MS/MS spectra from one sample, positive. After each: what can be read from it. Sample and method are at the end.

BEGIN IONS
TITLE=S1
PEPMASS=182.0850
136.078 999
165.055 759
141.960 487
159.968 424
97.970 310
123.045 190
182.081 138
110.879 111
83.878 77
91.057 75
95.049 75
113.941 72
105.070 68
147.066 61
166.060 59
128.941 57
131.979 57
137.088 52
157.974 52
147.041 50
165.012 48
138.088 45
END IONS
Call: Tentative composition C6H16NO3S+. Another ion of the same compound would help confirm this. Elutes at 35 s.

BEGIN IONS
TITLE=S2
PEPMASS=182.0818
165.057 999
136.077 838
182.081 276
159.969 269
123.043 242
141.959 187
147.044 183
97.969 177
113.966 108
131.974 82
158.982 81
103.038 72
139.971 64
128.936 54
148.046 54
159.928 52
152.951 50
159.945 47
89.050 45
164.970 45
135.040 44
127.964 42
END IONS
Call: Composition C9H12NO3+; not identified further. This scan alone may not settle the call. Elutes at 35 s.

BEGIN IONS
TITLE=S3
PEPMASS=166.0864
120.080 999 C8H10N+ phenylalanine immonium
166.086 483 precursor
84.961 105
121.084 91
103.054 67 C8H7+ (CH5NO2 lost)
149.061 59
END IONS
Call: [M+H]+ of C9H11NO2: Phenylalanine, NC(Cc1ccccc1)C(=O)O. Likely class: Carboxylic acids and derivatives. This scan alone may not settle the call. Estimated probability 0.92. Elutes at 60 s.
Chance of each structure for C9H11NO2 [M+H]+: Phenylalanine, NC(Cc1ccccc1)C(=O)O (92%); something else (8%)

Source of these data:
Species: Homo sapiens
Acquired on: maXis impact HD
Study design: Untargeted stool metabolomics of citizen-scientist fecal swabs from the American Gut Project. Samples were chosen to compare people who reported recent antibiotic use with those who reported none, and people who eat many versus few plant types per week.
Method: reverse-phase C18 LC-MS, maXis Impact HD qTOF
Extract: 90% ethanol-water
Material: stool (fecal swab)
Study: American Gut Phase 1 - Metabolomics
Tags: human, stool, fecal, metabolome
